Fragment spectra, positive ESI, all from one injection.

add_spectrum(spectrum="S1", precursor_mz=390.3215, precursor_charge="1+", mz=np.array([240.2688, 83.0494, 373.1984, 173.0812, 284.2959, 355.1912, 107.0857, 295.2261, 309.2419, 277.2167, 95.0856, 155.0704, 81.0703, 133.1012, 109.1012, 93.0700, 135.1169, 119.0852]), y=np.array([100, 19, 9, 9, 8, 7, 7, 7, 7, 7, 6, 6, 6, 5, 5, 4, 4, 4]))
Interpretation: Tentative composition C21H44NO5+. Confidence 0.52. Retention 583 s.
Assigned peaks: 81.0703 C6H9+ | 83.0494 C5H7O+ | 93.0700 C7H9+ | 95.0856 C7H11+ | 107.0857 C8H11+ | 109.1012 C8H13+ | 119.0852 C9H11+ | 133.1012 C10H13+ | 135.1169 C10H15+ | 155.0704 C8H11O3+ | 173.0812 C8H13O4+ | 240.2688 C16H34N+ | 277.2167 C18H29O2+ | 284.2959 C18H38NO+ | 295.2261 C18H31O3+ loss of C3H13NO2 | 309.2419 C19H33O3+ loss of C2H11NO2

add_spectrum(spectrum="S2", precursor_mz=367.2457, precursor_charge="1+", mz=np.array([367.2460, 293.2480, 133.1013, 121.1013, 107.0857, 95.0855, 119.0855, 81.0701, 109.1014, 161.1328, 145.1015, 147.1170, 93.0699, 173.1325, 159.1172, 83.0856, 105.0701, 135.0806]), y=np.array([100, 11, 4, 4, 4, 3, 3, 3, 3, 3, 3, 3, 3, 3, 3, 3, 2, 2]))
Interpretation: C19H36NaO5+; most likely C19H36O5 as [M+Na]+. No structure assigned. Another ion of the same compound would help confirm this. Confidence 0.87. Retention 584 s.
Assigned peaks: 81.0701 C6H9+ | 83.0856 C6H11+ | 93.0699 C7H9+ | 95.0855 C7H11+ | 105.0701 C8H9+ | 107.0857 C8H11+ | 109.1014 C8H13+ | 119.0855 C9H11+ | 121.1013 C9H13+ | 133.1013 C10H13+ | 135.0806 C9H11O+ | 145.1015 C11H13+ | 147.1170 C11H15+ | 159.1172 C12H15+ | 161.1328 C12H17+ | 173.1325 C13H17+ | 293.2480 C19H33O2+ loss of H3NaO3 | 367.2460 C19H36NaO5+ (precursor)

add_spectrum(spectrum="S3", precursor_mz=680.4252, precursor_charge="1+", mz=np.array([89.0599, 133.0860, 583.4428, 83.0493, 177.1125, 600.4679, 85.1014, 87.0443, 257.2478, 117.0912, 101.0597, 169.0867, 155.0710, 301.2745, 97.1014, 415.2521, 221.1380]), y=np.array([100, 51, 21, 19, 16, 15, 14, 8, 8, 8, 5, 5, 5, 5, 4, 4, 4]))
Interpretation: [M+NH4]+ of C30H62O13S; a weak lead is CCCCCCCCCCCCOCCOCCOCCOCCOCCOCCOCCOCCOCCOS(=O)(=O)O or something close to it. Confidence 0.53. Retention 587 s.
Assigned peaks: 83.0493 C5H7O+ | 85.1014 C6H13+ | 87.0443 C4H7O2+ | 89.0599 C4H9O2+ | 97.1014 C7H13+ | 101.0597 C5H9O2+ | 117.0912 C6H13O2+ | 133.0860 C6H13O3+ | 155.0710 C8H11O3+ | 169.0867 C9H13O3+ | 177.1125 C8H17O4+ | 221.1380 C10H21O5+ | 257.2478 C16H33O2+ | 301.2745 C18H37O3+ | 583.4428 C30H63O10+ loss of H3NO3S
Ranked candidates for C30H62O13S [M+NH4]+: CCCCCCCCCCCCOCCOCCOCCOCCOCCOCCOCCOCCOCCOS(=O)(=O)O, p=0.53 | none of these, p=0.47

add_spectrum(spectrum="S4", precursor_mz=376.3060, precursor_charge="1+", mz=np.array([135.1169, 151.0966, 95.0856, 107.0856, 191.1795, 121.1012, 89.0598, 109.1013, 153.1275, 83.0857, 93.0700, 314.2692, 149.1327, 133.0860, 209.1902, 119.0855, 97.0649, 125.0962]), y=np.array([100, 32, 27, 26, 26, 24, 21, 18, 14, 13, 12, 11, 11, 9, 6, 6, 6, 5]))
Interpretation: C20H42NO5+; most likely C20H38O5 as [M+NH4]+. No structure assigned. Confidence 0.89. Retention 588 s.
Assigned peaks: 83.0857 C6H11+ | 93.0700 C7H9+ | 95.0856 C7H11+ | 97.0649 C6H9O+ | 107.0856 C8H11+ | 109.1013 C8H13+ | 119.0855 C9H11+ | 121.1012 C9H13+ | 125.0962 C8H13O+ | 135.1169 C10H15+ | 149.1327 C11H17+ | 151.0966 C6H15O4+ | 153.1275 C10H17O+ | 191.1795 C14H23+ | 314.2692 C18H36NO3+ loss of C2H6O2

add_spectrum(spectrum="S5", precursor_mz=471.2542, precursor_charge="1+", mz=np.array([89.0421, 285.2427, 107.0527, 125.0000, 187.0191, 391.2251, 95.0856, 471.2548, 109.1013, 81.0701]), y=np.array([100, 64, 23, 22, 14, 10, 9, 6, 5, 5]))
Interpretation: Tentative composition C21H44O7PS+. Confidence 0.54. Retention 588 s.
Assigned peaks: 81.0701 C6H9+ | 89.0421 C4H9S+ | 95.0856 C7H11+ | 107.0527 C4H11OS+ | 109.1013 C8H13+ | 125.0000 C2H6O4P+ | 187.0191 C4H12O4PS+ | 285.2427 C17H33O3+ | 391.2251 C19H36O6P+ loss of C2H8OS | 471.2548 C21H44O7PS+ (precursor)

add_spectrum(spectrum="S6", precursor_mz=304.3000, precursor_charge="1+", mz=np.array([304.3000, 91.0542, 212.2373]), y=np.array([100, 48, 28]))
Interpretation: Benzododecinium, CCCCCCCCCCCC[N+](C)(C)Cc1ccccc1 or a close isomer (C21H38N, [M]+). Confidence 0.97. Retention 589 s.
Assigned peaks: 91.0542 C7H7+ | 212.2373 C14H30N+ loss of C7H8 | 304.3000 C21H38N+ (precursor)
Ranked candidates for C21H38N [M]+: Benzododecinium, CCCCCCCCCCCC[N+](C)(C)Cc1ccccc1, p=0.97 | none of these, p=0.03

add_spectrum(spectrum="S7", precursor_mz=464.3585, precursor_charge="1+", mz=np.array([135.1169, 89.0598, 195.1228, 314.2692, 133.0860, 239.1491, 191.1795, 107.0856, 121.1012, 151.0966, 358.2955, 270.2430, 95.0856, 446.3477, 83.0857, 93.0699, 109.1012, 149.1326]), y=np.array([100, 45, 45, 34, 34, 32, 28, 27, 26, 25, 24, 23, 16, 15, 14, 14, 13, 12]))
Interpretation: Tentative composition C24H50NO7+. This scan alone may not settle the call. Confidence 0.89. Retention 590 s.
Assigned peaks: 83.0857 C6H11+ | 93.0699 C7H9+ | 95.0856 C7H11+ | 107.0856 C8H11+ | 109.1012 C8H13+ | 121.1012 C9H13+ | 135.1169 C10H15+ | 149.1326 C11H17+ | 151.0966 C6H15O4+ | 191.1795 C14H23+ | 195.1228 C8H19O5+ | 239.1491 C10H23O6+ | 270.2430 C16H32NO2+ | 314.2692 C18H36NO3+ | 358.2955 C20H40NO4+ | 446.3477 C24H48NO6+ loss of H2O

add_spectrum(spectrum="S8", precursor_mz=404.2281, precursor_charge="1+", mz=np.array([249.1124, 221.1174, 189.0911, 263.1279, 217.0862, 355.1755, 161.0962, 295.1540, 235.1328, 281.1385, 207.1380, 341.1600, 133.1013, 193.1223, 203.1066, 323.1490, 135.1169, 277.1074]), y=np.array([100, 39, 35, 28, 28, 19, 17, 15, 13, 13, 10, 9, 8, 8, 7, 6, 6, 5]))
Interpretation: C19H34NO8+; most likely C19H30O8 as [M+NH4]+. No structure assigned. Much of the strong signal is not assigned to this ion. Retention 591 s.

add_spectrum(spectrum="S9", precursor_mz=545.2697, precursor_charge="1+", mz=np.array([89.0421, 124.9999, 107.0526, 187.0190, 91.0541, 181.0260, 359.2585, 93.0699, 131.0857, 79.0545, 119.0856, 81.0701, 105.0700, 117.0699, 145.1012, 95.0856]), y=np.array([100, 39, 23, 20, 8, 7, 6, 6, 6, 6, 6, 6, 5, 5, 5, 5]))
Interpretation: Candidate ion formulas, none certain: C27H46O7PS+ (score 0.13, explains 100%). Small ions: 131.0857 C10H11+, 119.0856 C9H11+, 105.0700 C8H9+, 93.0699 C7H9+, 91.0541 C7H7+, 81.0701 C6H9+, 79.0545 C6H7+. Retention 593 s.

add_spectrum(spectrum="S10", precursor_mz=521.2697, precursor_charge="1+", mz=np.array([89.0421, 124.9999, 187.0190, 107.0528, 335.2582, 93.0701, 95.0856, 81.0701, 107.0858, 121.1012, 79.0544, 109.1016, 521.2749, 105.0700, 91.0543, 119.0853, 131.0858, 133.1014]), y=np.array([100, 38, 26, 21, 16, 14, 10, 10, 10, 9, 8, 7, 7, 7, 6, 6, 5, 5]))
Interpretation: Candidate ion formulas, none certain: C25H46O7PS+ (score 0.08, explains 100%). Small ions: 131.0858 C10H11+, 121.1012 C9H13+, 119.0853 C9H11+, 109.1016 C8H13+, 107.0858 C8H11+, 105.0700 C8H9+, 95.0856 C7H11+, 93.0701 C7H9+, 91.0543 C7H7+, 81.0701 C6H9+, 79.0544 C6H7+. Retention 596 s.

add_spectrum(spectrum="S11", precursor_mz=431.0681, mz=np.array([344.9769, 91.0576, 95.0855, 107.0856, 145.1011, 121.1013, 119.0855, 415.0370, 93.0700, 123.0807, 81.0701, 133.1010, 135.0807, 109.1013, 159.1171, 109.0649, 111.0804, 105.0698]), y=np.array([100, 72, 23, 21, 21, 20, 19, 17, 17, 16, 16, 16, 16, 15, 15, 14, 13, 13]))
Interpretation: Small ions: 159.1171 C12H15+, 145.1011 C11H13+, 135.0807 C9H11O+, 133.1010 C10H13+, 123.0807 C8H11O+, 121.1013 C9H13+, 119.0855 C9H11+, 111.0804 C7H11O+, 109.1013 C8H13+, 109.0649 C7H9O+, 107.0856 C8H11+, 105.0698 C8H9+, 95.0855 C7H11+, 93.0700 C7H9+, 81.0701 C6H9+. Retention 597 s.

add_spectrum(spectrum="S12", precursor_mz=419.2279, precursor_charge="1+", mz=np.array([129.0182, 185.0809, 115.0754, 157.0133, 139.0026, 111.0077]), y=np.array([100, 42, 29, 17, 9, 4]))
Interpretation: [M+H]+ of C20H34O9; a weak lead is CCCCOC(=O)COC(=O)CC(O)(CC(=O)OCCCC)C(=O)OCCCC or something close to it. Confidence 0.51. Retention 597 s.
Assigned peaks: 111.0077 C5H3O3+ | 115.0754 C6H11O2+ | 129.0182 C5H5O4+ | 157.0133 C6H5O5+ | 185.0809 C9H13O4+

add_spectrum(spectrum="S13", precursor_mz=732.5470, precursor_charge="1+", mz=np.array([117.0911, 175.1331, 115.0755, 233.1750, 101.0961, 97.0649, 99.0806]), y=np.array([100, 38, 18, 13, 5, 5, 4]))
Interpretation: [M+NH4]+ of C36H74O13, probably PPG (12), CC(O)COC(C)COC(C)COC(C)COC(C)COC(C)COC(C)COC(C)COC(C)COC(C)COC(C)COC(C)CO. Class: Organooxygen compounds. Confidence 0.89. Retention 597 s.
Assigned peaks: 97.0649 C6H9O+ | 99.0806 C6H11O+ | 101.0961 C6H13O+ | 115.0755 C6H11O2+ | 117.0911 C6H13O2+ | 175.1331 C9H19O3+ | 233.1750 C12H25O4+
Ranked candidates for C36H74O13 [M+NH4]+: PPG (12), CC(O)COC(C)COC(C)COC(C)COC(C)COC(C)COC(C)COC(C)COC(C)COC(C)COC(C)COC(C)CO, p=0.89 | none of these, p=0.11

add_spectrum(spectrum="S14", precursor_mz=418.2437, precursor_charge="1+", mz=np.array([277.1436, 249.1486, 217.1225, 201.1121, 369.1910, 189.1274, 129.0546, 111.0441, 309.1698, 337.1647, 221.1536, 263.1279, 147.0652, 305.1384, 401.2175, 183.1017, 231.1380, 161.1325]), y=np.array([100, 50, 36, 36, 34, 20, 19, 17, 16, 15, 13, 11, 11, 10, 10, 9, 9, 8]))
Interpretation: C20H36NO8+; most likely C20H32O8 as [M+NH4]+. No structure assigned. Confidence 0.95. Retention 604 s.
Assigned peaks: 111.0441 C6H7O2+ | 129.0546 C6H9O3+ | 147.0652 C6H11O4+ | 161.1325 C12H17+ | 183.1017 C10H15O3+ | 189.1274 C13H17O+ | 201.1121 C10H17O4+ | 217.1225 C14H17O2+ | 221.1536 C14H21O2+ | 305.1384 C17H21O5+ | 309.1698 C17H25O5+ | 337.1647 C18H25O6+ loss of C2H11NO2 | 369.1910 C19H29O7+ loss of CH7NO | 401.2175 C20H33O8+ loss of NH3

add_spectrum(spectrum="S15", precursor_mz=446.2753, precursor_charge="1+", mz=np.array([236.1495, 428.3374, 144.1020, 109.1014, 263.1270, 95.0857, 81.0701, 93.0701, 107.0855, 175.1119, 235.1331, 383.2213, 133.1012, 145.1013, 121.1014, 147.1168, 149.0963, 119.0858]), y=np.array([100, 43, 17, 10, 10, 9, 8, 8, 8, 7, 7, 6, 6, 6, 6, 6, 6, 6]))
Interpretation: Tentative composition C22H40NO8+. This scan alone may not settle the call. Confidence 0.89. Retention 605 s.
Assigned peaks: 81.0701 C6H9+ | 93.0701 C7H9+ | 95.0857 C7H11+ | 107.0855 C8H11+ | 109.1014 C8H13+ | 119.0858 C9H11+ | 121.1014 C9H13+ | 133.1012 C10H13+ | 145.1013 C11H13+ | 147.1168 C11H15+ | 149.0963 C10H13O+ | 175.1119 C12H15O+ | 235.1331 C14H19O3+ | 236.1495 C10H22NO5+

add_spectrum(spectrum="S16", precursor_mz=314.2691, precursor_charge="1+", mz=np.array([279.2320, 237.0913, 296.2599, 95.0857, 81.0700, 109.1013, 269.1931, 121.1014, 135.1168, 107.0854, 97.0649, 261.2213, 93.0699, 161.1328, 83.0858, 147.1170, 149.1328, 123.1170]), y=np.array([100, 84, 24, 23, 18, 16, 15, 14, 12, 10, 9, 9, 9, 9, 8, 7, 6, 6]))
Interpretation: C18H36NO3+; most likely C18H32O3 as [M+NH4]+. No structure assigned. Confidence 0.73. Retention 606 s.
Assigned peaks: 81.0700 C6H9+ | 83.0858 C6H11+ | 93.0699 C7H9+ | 95.0857 C7H11+ | 97.0649 C6H9O+ | 107.0854 C8H11+ | 109.1013 C8H13+ | 121.1014 C9H13+ | 123.1170 C9H15+ | 135.1168 C10H15+ | 147.1170 C11H15+ | 149.1328 C11H17+ | 161.1328 C12H17+ | 261.2213 C18H29O+ loss of 2 H2O + NH3 | 279.2320 C18H31O2+ loss of H2O + NH3

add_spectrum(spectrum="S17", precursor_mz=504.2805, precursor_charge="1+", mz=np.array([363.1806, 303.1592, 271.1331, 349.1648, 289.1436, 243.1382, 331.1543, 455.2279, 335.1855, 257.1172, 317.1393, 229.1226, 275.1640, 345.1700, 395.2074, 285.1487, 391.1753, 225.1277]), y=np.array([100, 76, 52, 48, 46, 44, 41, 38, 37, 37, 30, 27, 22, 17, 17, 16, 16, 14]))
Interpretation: The ion is C24H42NO10+. This scan alone may not settle the call. Much of the strong signal is not assigned to this ion. Retention 608 s.

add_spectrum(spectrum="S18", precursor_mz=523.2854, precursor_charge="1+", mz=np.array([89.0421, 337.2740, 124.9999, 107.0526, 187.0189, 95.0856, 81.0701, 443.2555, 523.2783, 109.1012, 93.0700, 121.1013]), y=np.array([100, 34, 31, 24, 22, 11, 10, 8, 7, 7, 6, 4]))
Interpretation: Candidate ion formulas, none certain: C25H48O7PS+ (score 0.09, explains 97%). Small ions: 109.1012 C8H13+, 95.0856 C7H11+, 93.0700 C7H9+, 81.0701 C6H9+. Retention 608 s.

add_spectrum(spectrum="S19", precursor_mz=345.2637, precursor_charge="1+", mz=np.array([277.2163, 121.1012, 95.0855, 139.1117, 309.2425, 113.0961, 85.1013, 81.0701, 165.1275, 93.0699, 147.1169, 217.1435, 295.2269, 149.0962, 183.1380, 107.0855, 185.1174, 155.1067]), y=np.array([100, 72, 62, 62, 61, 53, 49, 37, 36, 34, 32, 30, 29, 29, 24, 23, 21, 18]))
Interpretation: Tentatively the lipid FA 18:1;O3 methyl ester (C19H36O5, [M+H]+). Confidence 0.54. Retention 609 s.
Assigned peaks: 81.0701 C6H9+ | 85.1013 C6H13+ | 93.0699 C7H9+ | 95.0855 C7H11+ | 107.0855 C8H11+ | 113.0961 C7H13O+ | 121.1012 C9H13+ | 139.1117 C9H15O+ | 147.1169 C11H15+ | 149.0962 C10H13O+ | 155.1067 C9H15O2+ | 165.1275 C11H17O+ | 183.1380 C11H19O2+ | 185.1174 C10H17O3+ | 217.1435 C11H21O4+ | 277.2163 C18H29O2+ loss of CH8O3 | 295.2269 C18H31O3+ loss of CH6O2 | 309.2425 C19H33O3+ loss of 2 H2O

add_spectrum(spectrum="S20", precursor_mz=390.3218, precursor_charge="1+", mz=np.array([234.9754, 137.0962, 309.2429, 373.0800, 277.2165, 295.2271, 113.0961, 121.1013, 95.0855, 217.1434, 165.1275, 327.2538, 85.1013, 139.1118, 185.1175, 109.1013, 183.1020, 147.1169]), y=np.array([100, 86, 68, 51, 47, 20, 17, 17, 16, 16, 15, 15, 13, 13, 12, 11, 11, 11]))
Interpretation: Tentative composition C21H44NO5+. Confidence 0.64. Retention 609 s.
Assigned peaks: 85.1013 C6H13+ | 95.0855 C7H11+ | 109.1013 C8H13+ | 113.0961 C7H13O+ | 121.1013 C9H13+ | 137.0962 C9H13O+ | 139.1118 C9H15O+ | 147.1169 C11H15+ | 165.1275 C11H17O+ | 183.1020 C10H15O3+ | 185.1175 C10H17O3+ | 217.1434 C11H21O4+ | 277.2165 C18H29O2+ | 295.2271 C18H31O3+ loss of C3H13NO2 | 309.2429 C19H33O3+ loss of C2H11NO2 | 327.2538 C19H35O4+ loss of C2H9NO

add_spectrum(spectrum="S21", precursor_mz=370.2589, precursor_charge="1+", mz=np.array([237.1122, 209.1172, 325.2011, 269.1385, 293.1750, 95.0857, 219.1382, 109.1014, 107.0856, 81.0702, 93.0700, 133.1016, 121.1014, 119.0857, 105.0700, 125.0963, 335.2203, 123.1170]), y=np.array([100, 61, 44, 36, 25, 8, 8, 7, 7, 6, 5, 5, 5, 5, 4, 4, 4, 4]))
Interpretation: Tentative composition C20H36NO5+. Confidence 0.58. Retention 612 s.
Assigned peaks: 81.0702 C6H9+ | 93.0700 C7H9+ | 95.0857 C7H11+ | 105.0700 C8H9+ | 107.0856 C8H11+ | 109.1014 C8H13+ | 119.0857 C9H11+ | 121.1014 C9H13+ | 123.1170 C9H15+ | 125.0963 C8H13O+ | 133.1016 C10H13+ | 209.1172 C12H17O3+ | 269.1385 C14H21O5+ | 293.1750 C17H25O4+ loss of C3H11NO | 325.2011 C18H29O5+ loss of C2H7N

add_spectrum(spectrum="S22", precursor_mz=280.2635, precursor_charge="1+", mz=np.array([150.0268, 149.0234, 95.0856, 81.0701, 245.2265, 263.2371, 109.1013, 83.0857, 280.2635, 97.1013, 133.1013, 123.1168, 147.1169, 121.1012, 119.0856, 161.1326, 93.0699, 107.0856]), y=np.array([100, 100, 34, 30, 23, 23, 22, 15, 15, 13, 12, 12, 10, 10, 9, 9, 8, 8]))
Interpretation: Tentative composition C18H34NO+. Retention 612 s.

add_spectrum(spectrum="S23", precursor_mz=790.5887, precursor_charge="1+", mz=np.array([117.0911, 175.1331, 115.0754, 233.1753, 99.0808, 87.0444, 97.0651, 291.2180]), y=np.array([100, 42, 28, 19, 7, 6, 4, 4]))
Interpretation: [M+NH4]+ of C39H80O14, probably CC(O)COC(C)COC(C)COC(C)COC(C)COC(C)COC(C)COC(C)COC(C)COC(C)COC(C)COC(C)COC(C)CO. Confidence 0.76. Retention 613 s.
Assigned peaks: 87.0444 C4H7O2+ | 97.0651 C6H9O+ | 99.0808 C6H11O+ | 115.0754 C6H11O2+ | 117.0911 C6H13O2+ | 175.1331 C9H19O3+ | 233.1753 C12H25O4+
Ranked candidates for C39H80O14 [M+NH4]+: CC(O)COC(C)COC(C)COC(C)COC(C)COC(C)COC(C)COC(C)COC(C)COC(C)COC(C)COC(C)COC(C)CO, p=0.76 | none of these, p=0.24

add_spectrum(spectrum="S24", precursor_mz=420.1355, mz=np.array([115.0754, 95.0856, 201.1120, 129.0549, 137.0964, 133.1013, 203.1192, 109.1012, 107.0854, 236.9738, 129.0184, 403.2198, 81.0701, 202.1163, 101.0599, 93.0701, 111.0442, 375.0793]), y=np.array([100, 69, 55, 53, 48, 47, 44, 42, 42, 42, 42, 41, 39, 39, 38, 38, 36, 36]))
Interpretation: Small ions: 137.0964 C9H13O+, 133.1013 C10H13+, 129.0549 C6H9O3+, 129.0184 C5H5O4+, 115.0754 C6H11O2+, 111.0442 C6H7O2+, 109.1012 C8H13+, 107.0854 C8H11+, 101.0599 C5H9O2+, 95.0856 C7H11+, 93.0701 C7H9+, 81.0701 C6H9+. Retention 615 s.

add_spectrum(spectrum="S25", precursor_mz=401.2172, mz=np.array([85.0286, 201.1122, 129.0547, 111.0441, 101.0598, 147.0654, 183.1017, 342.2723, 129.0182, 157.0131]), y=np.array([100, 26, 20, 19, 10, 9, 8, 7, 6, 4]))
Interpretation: C20H33O8+; most likely C20H32O8 as [M+H]+. No structure assigned. Confidence 0.71. Retention 616 s.
Assigned peaks: 85.0286 C4H5O2+ | 101.0598 C5H9O2+ | 111.0441 C6H7O2+ | 129.0182 C5H5O4+ | 129.0547 C6H9O3+ | 147.0654 C6H11O4+ | 157.0131 C6H5O5+ | 183.1017 C10H15O3+ | 201.1122 C10H17O4+
Ranked candidates for C20H32O8 [M+H]+: (AA-BD)2 cylic, O=C1CCCCC(=O)OCCCCOC(=O)CCCCC(=O)OCCCCO1, p=0.18 | CC1OC(=O)CCCCC(=O)OC(C)C(C)OC(=O)CCCCC(=O)OC1C (in silico), p=0.04 | none of these, p=0.78

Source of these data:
Source given for the study: environmental samples
Instrument: Q Exactive
Study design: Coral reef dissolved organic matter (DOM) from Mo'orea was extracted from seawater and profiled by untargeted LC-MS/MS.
Material: seawater DOM (PPL extract)
Method: Q Exactive LC-MS/MS, PPL extract
Setting: coral reef, Mo'orea
Title: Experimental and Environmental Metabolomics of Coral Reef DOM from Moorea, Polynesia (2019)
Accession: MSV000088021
